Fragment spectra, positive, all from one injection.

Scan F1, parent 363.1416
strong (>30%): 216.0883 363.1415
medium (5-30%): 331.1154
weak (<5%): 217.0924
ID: Neutral losses: CH4O to 331.1154. Formula: undetermined. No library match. Observed at 120 s.

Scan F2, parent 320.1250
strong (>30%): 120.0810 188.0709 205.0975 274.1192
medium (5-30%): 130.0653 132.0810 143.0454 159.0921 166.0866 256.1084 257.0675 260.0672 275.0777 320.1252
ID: [M+H]+ of C15H17N3O5; a weak lead is aspartyltryptophan, NC(CC(=O)O)C(=O)NC(Cc1c[nH]c2ccccc12)C(=O)O or something close to it. (p = 0.51). Observed at 120 s.
Annotated peaks: 120.0810 = C8H10N+ | 130.0653 = C9H8N+ (loss of C6H10N2O5) | 132.0810 = C9H10N+ (loss of C6H8N2O5) | 143.0454 = C5H7N2O3+ (loss of C10H11NO2) | 159.0921 = C10H11N2+ (loss of C5H7NO5) | 166.0866 = C9H12NO2+ (loss of C6H6N2O3) | 188.0709 = C11H10NO2+ (loss of C4H8N2O3) | 205.0975 = C11H13N2O2+ (loss of C4H5NO3) | 256.1084 = C14H14N3O2+ (loss of CH2O2 + H2O) | 257.0675 = C14H11NO4+• | 260.0672 = C12H10N3O4+ (loss of C3H8O) | 274.1192 = C14H16N3O3+ (loss of CH2O2) | 320.1252 = C15H18N3O5+ precursor
Candidates for C15H17N3O5 [M+H]+, with the chance of each: aspartyltryptophan, NC(CC(=O)O)C(=O)NC(Cc1c[nH]c2ccccc12)C(=O)O: 0.20 | other: 0.80

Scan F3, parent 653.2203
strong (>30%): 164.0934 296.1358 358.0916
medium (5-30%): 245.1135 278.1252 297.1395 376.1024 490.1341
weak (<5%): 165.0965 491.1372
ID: [M+H]+ of C24H33N10O10P; a weak lead is CN(C)c1ncnc2c1ncn2C1OC(COP(=O)(O)OCC2OC(n3cnc4c(N(C)C)ncnc43)C(O)C2O)C(O)C1O or something close to it. (p = 0.50). Observed at 121 s.
Annotated peaks: 164.0934 = C7H10N5+
Candidates for C24H33N10O10P [M+H]+, with the chance of each: CN(C)c1ncnc2c1ncn2C1OC(COP(=O)(O)OCC2OC(n3cnc4c(N(C)C)ncnc43)C(O)C2O)C(O)C1O: 0.35 | CN(C)c1ncnc2c1ncn2C1OC(COP(=O)(O)OC2C(CO)OC(n3cnc4c(N(C)C)ncnc43)C2O)C(O)C1O (in silico): 0.05 | CN(C)c1ncnc2c1ncn2C1OC(COP(=O)(O)OC2C(O)C(CO)OC2n2cnc3c(N(C)C)ncnc32)C(O)C1O (in silico): 0.05 | other: 0.55

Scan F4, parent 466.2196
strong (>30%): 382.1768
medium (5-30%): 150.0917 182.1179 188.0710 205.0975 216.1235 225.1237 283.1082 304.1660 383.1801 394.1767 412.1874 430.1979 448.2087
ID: Likely formula C22H31N3O8 ([M+H]+, ion C22H32N3O8+). (p = 0.80). Observed at 122 s.
Annotated peaks: 150.0917 = C9H12NO+ | 182.1179 = C10H16NO2+ | 188.0710 = C11H10NO2+ | 205.0975 = C11H13N2O2+ | 216.1235 = C10H18NO4+ | 225.1237 = C11H17N2O3+ | 304.1660 = C16H22N3O3+ (loss of C6H10O5) | 382.1768 = C21H24N3O4+ (loss of CH8O4) | 394.1767 = C22H24N3O4+ (loss of H8O4) | 412.1874 = C22H26N3O5+ (loss of 3 H2O) | 430.1979 = C22H28N3O6+ (loss of 2 H2O) | 448.2087 = C22H30N3O7+ (loss of H2O)

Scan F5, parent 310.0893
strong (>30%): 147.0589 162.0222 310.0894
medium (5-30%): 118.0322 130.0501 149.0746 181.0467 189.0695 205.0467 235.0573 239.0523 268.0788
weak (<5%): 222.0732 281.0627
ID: Likely formula C10H19N3O4S2 ([M+H]+, ion C10H20N3O4S2+). Likely class: Carboxylic acids and derivatives. (p = 0.77). Observed at 126 s.
Annotated peaks: 118.0322 = C4H8NOS+ (loss of C6H12N2O3S) | 130.0501 = C5H8NO3+ (loss of C5H12N2OS2) | 147.0589 = C5H11N2OS+ (loss of C5H9NO3S) | 149.0746 = C5H13N2OS+ (loss of C5H7NO3S) | 162.0222 = C5H8NO3S+ (loss of C5H12N2OS) | 181.0467 = C5H13N2OS2+ (loss of C5H7NO3) | 189.0695 = C7H13N2O2S+ (loss of C3H7NO2S) | 205.0467 = C7H13N2OS2+ (loss of C3H7NO3) | 222.0732 = C7H16N3OS2+ (loss of C3H4O3) | 235.0573 = C8H15N2O2S2+ (loss of C2H5NO2) | 239.0523 = C7H15N2O3S2+ (loss of C3H5NO) | 268.0788 = C8H18N3O3S2+ (loss of C2H2O) | 281.0627 = C9H17N2O4S2+ (loss of CH3N) | 310.0894 = C10H20N3O4S2+ precursor
Candidates for C10H19N3O4S2 [M+H]+, with the chance of each: CC(=O)NC(CSSCCNC(=O)CCN)C(=O)O (in silico): 0.13 | other: 0.87

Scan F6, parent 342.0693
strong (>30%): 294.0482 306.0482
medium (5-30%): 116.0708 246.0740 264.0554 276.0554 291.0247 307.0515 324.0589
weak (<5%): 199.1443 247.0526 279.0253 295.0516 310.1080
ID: Neutral losses: H2O to 324.0589, 2 H2O to 306.0482. Fragments with one fitting formula: 116.0708 C5H10NO2+. Tentative formulas, best first: C17H10F2N3O3+, score 0.45. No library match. Observed at 126 s.

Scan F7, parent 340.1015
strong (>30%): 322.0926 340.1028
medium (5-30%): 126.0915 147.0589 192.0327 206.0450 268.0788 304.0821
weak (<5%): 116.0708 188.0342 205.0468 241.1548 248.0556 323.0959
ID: Fragments with one fitting formula: 126.0915 C7H12NO+, 116.0708 C5H10NO2+. Formula: undetermined. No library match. Observed at 131 s.

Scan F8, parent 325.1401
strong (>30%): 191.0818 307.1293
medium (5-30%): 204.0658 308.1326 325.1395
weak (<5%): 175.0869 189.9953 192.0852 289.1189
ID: [M+H]+ of C15H20N2O6, probably Quinoxalinedione + 2Methyl +, Cc1cc2[nH]c(=O)c(=O)n(CC(O)C(O)C(O)CO)c2cc1C. Likely class: Diazanaphthalenes. (p = 0.81). Observed at 133 s.
Annotated peaks: 175.0869 = C10H11N2O+ (loss of C5H10O5) | 191.0818 = C10H11N2O2+ (piece *n1c(=O)c(=O)[nH]c2cc(C)c(C)cc21) | 204.0658 = C11H10NO3+ (loss of C4H11NO3) | 307.1293 = C15H19N2O5+ (loss of H2O) | 325.1395 = C15H21N2O6+ precursor
Candidates for C15H20N2O6 [M+H]+, with the chance of each: Quinoxalinedione + 2Methyl +, Cc1cc2[nH]c(=O)c(=O)n(CC(O)C(O)C(O)CO)c2cc1C: 0.81 | other: 0.19

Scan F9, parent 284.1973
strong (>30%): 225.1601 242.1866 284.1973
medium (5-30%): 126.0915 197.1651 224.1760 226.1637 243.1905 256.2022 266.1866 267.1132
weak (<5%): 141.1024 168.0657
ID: Likely formula C14H25N3O3 ([M+H]+, ion C14H26N3O3+). (p = 0.72). Observed at 134 s.
Annotated peaks: 126.0915 = C7H12NO+ (loss of C7H14N2O2) | 168.0657 = C8H10NO3+ (loss of C6H16N2) | 197.1651 = C11H21N2O+ (loss of C3H5NO2) | 224.1760 = C12H22N3O+ (loss of C2H4O2) | 225.1601 = C12H21N2O2+ (loss of C2H5NO) | 242.1866 = C12H24N3O2+ (loss of C2H2O) | 256.2022 = C13H26N3O2+ (loss of CO) | 266.1866 = C14H24N3O2+ (loss of H2O) | 284.1973 = C14H26N3O3+ precursor
Candidates for C14H25N3O3 [M+H]+, with the chance of each: CC(=O)NCCCCC1NC(=O)C(CC(C)C)NC1=O (in silico): 0.13 | other: 0.87

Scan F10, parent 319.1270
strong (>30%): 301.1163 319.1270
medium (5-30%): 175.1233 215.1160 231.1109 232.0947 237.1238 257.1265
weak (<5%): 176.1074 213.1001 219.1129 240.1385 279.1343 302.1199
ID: Likely formula C14H20N2O5 ([M+Na]+, ion C14H20N2NaO5+). Likely class: Carboxylic acids and derivatives. (p = 0.85). Observed at 135 s.
Annotated peaks: 175.1233 = C11H15N2+ (loss of C3H5NaO5) | 176.1074 = C11H14NO+ (loss of C3H6NNaO4) | 213.1001 = C11H14N2NaO+ (loss of C3H6O4) | 215.1160 = C11H16N2NaO+ (loss of C3H4O4) | 219.1129 = C12H15N2O2+ (loss of C2H5NaO3) | 231.1109 = C11H16N2NaO2+ (loss of C3H4O3) | 232.0947 = C11H15NNaO3+ (loss of C3H5NO2) | 237.1238 = C12H17N2O3+ (loss of C2H3NaO2) | 257.1265 = C13H18N2NaO2+ (loss of CH2O3) | 279.1343 = C14H19N2O4+ (loss of HNaO) | 301.1163 = C14H18N2NaO4+ (loss of H2O) | 319.1270 = C14H20N2NaO5+ precursor
Candidates for C14H20N2O5 [M+Na]+, with the chance of each: CC(=O)NC(CCCCn1c(C=O)ccc1CO)C(=O)O (in silico): 0.16 | CC=CC1CC(C(=O)O)N2C(=O)CC(O)C(NC(C)=O)C12: 0.07 | CC(=O)NC(CCCC[n+]1cc([O-])ccc1CO)C(=O)O: 0.03 | other: 0.74

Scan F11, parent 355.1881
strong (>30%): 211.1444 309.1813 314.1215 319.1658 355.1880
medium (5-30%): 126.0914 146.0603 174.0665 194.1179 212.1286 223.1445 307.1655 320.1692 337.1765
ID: Likely formula C17H26N2O6 ([M+H]+, ion C17H27N2O6+). (p = 0.83). Observed at 136 s.
Annotated peaks: 126.0914 = C7H12NO+ | 146.0603 = C9H8NO+ | 194.1179 = C11H16NO2+ (loss of C6H11NO4) | 211.1444 = C11H19N2O2+ (loss of C6H8O4) | 212.1286 = C11H18NO3+ (loss of C6H9NO3) | 223.1445 = C12H19N2O2+ (loss of C5H8O4) | 307.1655 = C16H23N2O4+ (loss of CH4O2) | 309.1813 = C16H25N2O4+ (loss of CH2O2) | 319.1658 = C17H23N2O4+ (loss of 2 H2O) | 337.1765 = C17H25N2O5+ (loss of H2O) | 355.1880 = C17H27N2O6+ precursor
Candidates for C17H26N2O6 [M+H]+, with the chance of each: CC(C)CC1C(=O)N2CCCC2C2(O)OC(C(=O)O)(C(C)C)C(=O)N12: 0.27 | other: 0.73

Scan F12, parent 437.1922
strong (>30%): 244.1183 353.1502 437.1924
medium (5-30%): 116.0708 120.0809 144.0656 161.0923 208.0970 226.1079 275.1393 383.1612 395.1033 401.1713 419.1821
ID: Tentative composition C21H29N2O8+. (p = 0.79). Observed at 142 s.
Annotated peaks: 116.0708 = C5H10NO2+ | 120.0809 = C8H10N+ | 144.0656 = C6H10NO3+ | 161.0923 = C6H13N2O3+ | 208.0970 = C11H14NO3+ | 226.1079 = C11H16NO4+ | 244.1183 = C11H18NO5+ (loss of C10H11NO3) | 275.1393 = C15H19N2O3+ (loss of C6H10O5) | 353.1502 = C20H21N2O4+ (loss of CH8O4) | 383.1612 = C21H23N2O5+ (loss of 3 H2O) | 401.1713 = C21H25N2O6+ (loss of 2 H2O) | 419.1821 = C21H27N2O7+ (loss of H2O) | 437.1924 = C21H29N2O8+ precursor

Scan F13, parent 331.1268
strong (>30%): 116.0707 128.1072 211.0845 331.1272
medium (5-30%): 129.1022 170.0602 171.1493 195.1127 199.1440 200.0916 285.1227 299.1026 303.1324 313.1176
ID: Neutral losses: H2O to 313.1176. Fragments with one fitting formula: 171.1493 C9H19N2O+, 128.1072 C7H14NO+, 116.0707 C5H10NO2+. Tentative formulas, best first: C15H20N2NaO5+, score 0.13. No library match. Observed at 142 s.

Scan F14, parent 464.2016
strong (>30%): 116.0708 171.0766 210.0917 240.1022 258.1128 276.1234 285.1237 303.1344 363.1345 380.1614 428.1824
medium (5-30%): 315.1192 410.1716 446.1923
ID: Likely formula C22H29N3O8 ([M+H]+, ion C22H30N3O8+). (p = 0.89). Observed at 143 s.
Annotated peaks: 116.0708 = C5H10NO2+ | 171.0766 = C7H11N2O3+ | 210.0917 = C14H12NO+ | 240.1022 = C15H14NO2+ | 258.1128 = C15H16NO3+ | 276.1234 = C15H18NO4+ (loss of C7H12N2O4) | 285.1237 = C16H17N2O3+ (loss of C6H13NO5) | 303.1344 = C16H19N2O4+ (loss of C6H11NO4) | 315.1192 = C13H19N2O7+ (loss of C9H11NO) | 363.1345 = C21H19N2O4+ (loss of CH11NO4) | 380.1614 = C21H22N3O4+ (loss of CH8O4) | 410.1716 = C22H24N3O5+ (loss of 3 H2O) | 428.1824 = C22H26N3O6+ (loss of 2 H2O) | 446.1923 = C22H28N3O7+ (loss of H2O)

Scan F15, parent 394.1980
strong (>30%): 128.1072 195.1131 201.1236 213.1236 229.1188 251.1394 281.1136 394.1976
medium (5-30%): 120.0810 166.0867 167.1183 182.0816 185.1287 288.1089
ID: Likely formula C19H27N3O6 ([M+H]+, ion C19H28N3O6+). (p = 0.79). Observed at 145 s.
Annotated peaks: 120.0810 = C8H10N+ | 128.1072 = C7H14NO+ | 166.0867 = C9H12NO2+ | 167.1183 = C9H15N2O+ | 182.0816 = C9H12NO3+ | 185.1287 = C9H17N2O2+ | 195.1131 = C10H15N2O2+ (loss of C9H13NO4) | 201.1236 = C9H17N2O3+ (loss of C10H11NO3) | 213.1236 = C10H17N2O3+ (loss of C9H11NO3) | 229.1188 = C10H17N2O4+ (loss of C9H11NO2) | 251.1394 = C13H19N2O3+ (loss of C6H9NO3) | 281.1136 = C13H17N2O5+ (loss of C6H11NO) | 288.1089 = C15H16N2O4+• | 394.1976 = C19H28N3O6+ precursor
Candidates for C19H27N3O6 [M+H]+, with the chance of each: Glu-Val-Phe, CC(C)C(NC(=O)C(N)CCC(=O)O)C(=O)NC(Cc1ccccc1)C(=O)O: 0.05 | Asp-Leu-Phe, CC(C)CC(NC(=O)C(N)CC(=O)O)C(=O)NC(Cc1ccccc1)C(=O)O: 0.04 | Asp-Ile-Phe, CCC(C)C(NC(=O)C(N)CC(=O)O)C(=O)NC(Cc1ccccc1)C(=O)O: 0.03 | other: 0.88

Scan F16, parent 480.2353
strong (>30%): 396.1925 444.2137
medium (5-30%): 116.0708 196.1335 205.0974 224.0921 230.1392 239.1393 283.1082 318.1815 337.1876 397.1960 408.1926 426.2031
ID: Neutral losses: 2 H2O to 444.2137, 3 H2O to 426.2031, C6H10O5 to 318.1815. Fragments with one fitting formula: 116.0708 C5H10NO2+. Tentative formulas, best first: C23H34N3O8+, score 0.21. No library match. Observed at 146 s.

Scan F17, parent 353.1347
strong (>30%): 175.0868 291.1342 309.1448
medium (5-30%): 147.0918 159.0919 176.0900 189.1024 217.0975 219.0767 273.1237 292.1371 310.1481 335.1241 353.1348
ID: [M+H]+ of C16H20N2O7, probably Cc1cc2nc(C(=O)O)c(=O)n(CC(O)C(O)C(O)CO)c2cc1C. Likely class: Diazanaphthalenes. (p = 0.70). Observed at 147 s.
Annotated peaks: 147.0918 = C9H11N2+ | 159.0919 = C10H11N2+ (loss of C6H10O7) | 175.0868 = C10H11N2O+ (loss of C6H10O6) | 189.1024 = C11H13N2O+ (loss of C5H8O6) | 217.0975 = C12H13N2O2+ (loss of C4H8O5) | 219.0767 = C11H11N2O3+ (piece *n1c(=O)c(C(=O)O)nc2cc(C)c(C)cc21) | 273.1237 = C15H17N2O3+ (loss of CH4O4) | 291.1342 = C15H19N2O4+ (loss of CH2O3) | 309.1448 = C15H21N2O5+ (loss of CO2) | 335.1241 = C16H19N2O6+ (loss of H2O) | 353.1348 = C16H21N2O7+ precursor
Candidates for C16H20N2O7 [M+H]+, with the chance of each: Cc1cc2nc(C(=O)O)c(=O)n(CC(O)C(O)C(O)CO)c2cc1C: 0.70 | other: 0.30

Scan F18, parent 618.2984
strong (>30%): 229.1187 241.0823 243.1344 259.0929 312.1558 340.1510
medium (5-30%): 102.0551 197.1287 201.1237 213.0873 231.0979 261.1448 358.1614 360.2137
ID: Tentative composition C26H44N5O12+. (p = 0.57). Observed at 151 s.
Annotated peaks: 102.0551 = C4H8NO2+ | 197.1287 = C10H17N2O2+ | 201.1237 = C9H17N2O3+ | 213.0873 = C9H13N2O4+ | 229.1187 = C10H17N2O4+ | 231.0979 = C9H15N2O5+ | 241.0823 = C10H13N2O5+ | 243.1344 = C11H19N2O4+ | 259.0929 = C10H15N2O6+ | 261.1448 = C11H21N2O5+ | 312.1558 = C14H22N3O5+ | 340.1510 = C15H22N3O6+ | 358.1614 = C15H24N3O7+ | 360.2137 = C16H30N3O6+

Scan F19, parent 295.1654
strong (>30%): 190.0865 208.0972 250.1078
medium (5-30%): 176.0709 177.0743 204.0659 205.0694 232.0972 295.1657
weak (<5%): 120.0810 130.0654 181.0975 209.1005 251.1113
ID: Tentative composition C15H23N2O4+. (p = 0.58). Observed at 152 s.
Annotated peaks: 130.0654 = C9H8N+ (loss of C6H15NO4) | 176.0709 = C10H10NO2+ (loss of C5H13NO2) | 181.0975 = C9H13N2O2+ (loss of C6H10O2) | 190.0865 = C11H12NO2+ (loss of C4H11NO2) | 208.0972 = C11H14NO3+ (loss of C4H9NO) | 232.0972 = C13H14NO3+ (loss of C2H9NO) | 250.1078 = C13H16NO4+ (loss of C2H7N) | 295.1657 = C15H23N2O4+ precursor

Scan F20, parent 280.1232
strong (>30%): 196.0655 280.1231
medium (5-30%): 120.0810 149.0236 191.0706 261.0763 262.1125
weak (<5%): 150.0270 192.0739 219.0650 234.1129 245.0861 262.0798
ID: Neutral losses: H2O to 262.1125. Fragments with one fitting formula: 120.0810 C8H10N+. Commonly read as 120.0810 (phenylalanine immonium), though other structures fit. Formula: undetermined. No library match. Observed at 153 s.

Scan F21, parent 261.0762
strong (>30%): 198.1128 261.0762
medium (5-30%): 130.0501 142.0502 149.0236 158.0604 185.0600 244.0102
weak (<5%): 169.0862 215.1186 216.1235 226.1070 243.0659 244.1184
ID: Composition C14H13O5+; not identified further. A better scan would help confirm this. Observed at 153 s.

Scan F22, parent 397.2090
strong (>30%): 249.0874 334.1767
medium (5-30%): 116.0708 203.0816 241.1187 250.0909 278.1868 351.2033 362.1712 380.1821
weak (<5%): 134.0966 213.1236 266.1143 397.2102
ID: Likely formula C18H28N4O6 ([M+H]+, ion C18H29N4O6+). (p = 0.77). Observed at 154 s.
Annotated peaks: 116.0708 = C5H10NO2+ | 203.0816 = C11H11N2O2+ (loss of C7H18N2O4) | 241.1187 = C11H17N2O4+ (loss of C7H12N2O2) | 249.0874 = C12H13N2O4+ (loss of C6H16N2O2) | 266.1143 = C12H16N3O4+ (loss of C6H13NO2) | 278.1868 = C15H24N3O2+ (loss of C3H5NO4) | 334.1767 = C17H24N3O4+ (loss of CH5NO2) | 351.2033 = C17H27N4O4+ (loss of CH2O2) | 362.1712 = C18H24N3O5+ (loss of H2O + NH3) | 380.1821 = C18H26N3O6+ (loss of NH3) | 397.2102 = C18H29N4O6+ precursor

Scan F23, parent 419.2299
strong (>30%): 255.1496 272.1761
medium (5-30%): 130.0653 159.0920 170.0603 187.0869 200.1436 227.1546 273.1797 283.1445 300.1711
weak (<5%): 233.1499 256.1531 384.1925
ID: [M+H]+ of C21H30N4O5; a weak lead is CCC(C)C(NC(=O)C(N)Cc1c[nH]c2ccccc12)C(=O)NC(C(=O)O)C(C)O or something close to it. (p = 0.51). Observed at 155 s.
Annotated peaks: 130.0653 = C9H8N+ | 159.0920 = C10H11N2+ | 170.0603 = C11H8NO+ | 187.0869 = C11H11N2O+ | 200.1436 = C14H18N+ | 227.1546 = C15H19N2+ (loss of C6H12N2O5) | 255.1496 = C16H19N2O+ (loss of C5H12N2O4) | 272.1761 = C16H22N3O+ (loss of C5H9NO4) | 283.1445 = C17H19N2O2+ (loss of C4H12N2O3) | 300.1711 = C17H22N3O2+ (loss of C4H9NO3) | 384.1925 = C21H26N3O4+ (loss of H2O + NH3)

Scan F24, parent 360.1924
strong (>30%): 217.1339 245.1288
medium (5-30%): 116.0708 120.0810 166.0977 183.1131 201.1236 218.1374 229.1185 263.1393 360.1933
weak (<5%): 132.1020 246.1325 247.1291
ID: [M+H]+ of C19H25N3O4; probably Pro-Phe-Pro, O=C(NC(Cc1ccccc1)C(=O)N1CCCC1C(=O)O)C1CCCN1 or a near isomer. Likely class: Polypeptides. (p = 0.72). Observed at 157 s.
Annotated peaks: 116.0708 = C5H10NO2+ | 120.0810 = C8H10N+ | 166.0977 = C8H12N3O+ (loss of C11H14O3) | 183.1131 = C9H15N2O2+ (loss of C10H11NO2) | 201.1236 = C9H17N2O3+ (loss of C10H9NO) | 217.1339 = C13H17N2O+ (loss of C6H9NO3) | 229.1185 = C10H17N2O4+ (loss of C9H9N) | 245.1288 = C14H17N2O2+ (loss of C5H9NO2) | 263.1393 = C14H19N2O3+ (loss of C5H7NO) | 360.1933 = C19H26N3O4+ precursor
Candidates for C19H25N3O4 [M+H]+, with the chance of each: Pro-Phe-Pro, O=C(NC(Cc1ccccc1)C(=O)N1CCCC1C(=O)O)C1CCCN1: 0.72 | Phe-Pro-Pro, NC(Cc1ccccc1)C(=O)N1CCCC1C(=O)N1CCCC1C(=O)O: 0.08 | other: 0.20

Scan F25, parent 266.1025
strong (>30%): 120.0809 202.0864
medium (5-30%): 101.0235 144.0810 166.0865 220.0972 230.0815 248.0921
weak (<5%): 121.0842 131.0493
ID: [M+H]+ of C13H15NO5, probably N-succinyl-phenylalanine, O=C(O)CCC(=O)NC(Cc1ccccc1)C(=O)O. (p = 0.74). Observed at 162 s.
Annotated peaks: 101.0235 = C4H5O3+ (piece *C(=O)CCC(=O)O) | 120.0809 = C8H10N+ phenylalanine immonium | 144.0810 = C10H10N+ (loss of C3H6O5) | 166.0865 = C9H12NO2+ (piece *NC(Cc1ccccc1)C(=O)O) | 202.0864 = C12H12NO2+ (loss of CH2O2 + H2O) | 220.0972 = C12H14NO3+ (loss of CH2O2) | 230.0815 = C13H12NO3+ (loss of 2 H2O) | 248.0921 = C13H14NO4+ (loss of H2O)
Candidates for C13H15NO5 [M+H]+, with the chance of each: N-succinyl-phenylalanine, O=C(O)CCC(=O)NC(Cc1ccccc1)C(=O)O: 0.74 | other: 0.26

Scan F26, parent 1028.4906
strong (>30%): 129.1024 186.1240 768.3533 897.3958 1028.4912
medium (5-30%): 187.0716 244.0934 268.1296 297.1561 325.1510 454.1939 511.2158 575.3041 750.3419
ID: Fragments with one fitting formula: 129.1024 C6H13N2O+. Formula: undetermined. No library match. Observed at 163 s.

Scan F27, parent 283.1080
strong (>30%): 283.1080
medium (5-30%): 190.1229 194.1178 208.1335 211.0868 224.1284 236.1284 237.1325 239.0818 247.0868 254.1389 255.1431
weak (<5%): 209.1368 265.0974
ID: Likely formula C16H14N2O3 ([M+H]+, ion C16H15N2O3+). Observed at 163 s.

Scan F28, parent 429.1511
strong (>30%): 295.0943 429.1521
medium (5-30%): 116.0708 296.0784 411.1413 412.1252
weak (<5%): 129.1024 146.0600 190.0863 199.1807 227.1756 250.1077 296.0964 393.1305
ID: Neutral losses: NH3 to 412.1252, H2O to 411.1413. Fragments with one fitting formula: 116.0708 C5H10NO2+. Tentative formulas, best first: C19H29N2O5S2+, score 0.33. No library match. Observed at 165 s.

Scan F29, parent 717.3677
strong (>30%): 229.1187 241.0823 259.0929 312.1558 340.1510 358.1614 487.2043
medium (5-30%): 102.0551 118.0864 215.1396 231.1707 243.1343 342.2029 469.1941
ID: Tentative composition C31H53N6O13+. (p = 0.68). Observed at 168 s.
Annotated peaks: 102.0551 = C4H8NO2+ | 118.0864 = C5H12NO2+ | 215.1396 = C10H19N2O3+ | 231.1707 = C11H23N2O3+ | 312.1558 = C14H22N3O5+ | 340.1510 = C15H22N3O6+ | 342.2029 = C16H28N3O5+ | 358.1614 = C15H24N3O7+ | 487.2043 = C20H31N4O10+
Candidates for C31H52N6O13 [M+H]+, with the chance of each: CC(C)CC(NC(=O)C(CC(=O)O)NC(=O)C(CC(C)C)NC(=O)C(CCC(=O)O)NC(=O)C(CC(C)C)NC(=O)C(N)CC(=O)O)C(=O)O: 0.12 | CCC(C)C(N)C(=O)NC(CCC(=O)O)C(=O)NC(CCC(=O)O)C(=O)NC(CCC(=O)O)C(=O)NC(C(=O)NC(C(=O)O)C(C)C)C(C)C (in silico): 0.05 | CC(C)CC(NC(=O)C(CCC(=O)O)NC(=O)C(NC(=O)C(CCC(=O)O)NC(=O)C(CCC(=O)O)NC(=O)C(N)C(C)C)C(C)C)C(=O)O (in silico): 0.03 | other: 0.80

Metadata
Source: Streptomyces sp.
Mass spectrometer: Q Exactive
Time: 14 days
Method: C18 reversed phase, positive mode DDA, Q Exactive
Extract: methanol
Medium: ISP-2 agar
Material: culture extract
Data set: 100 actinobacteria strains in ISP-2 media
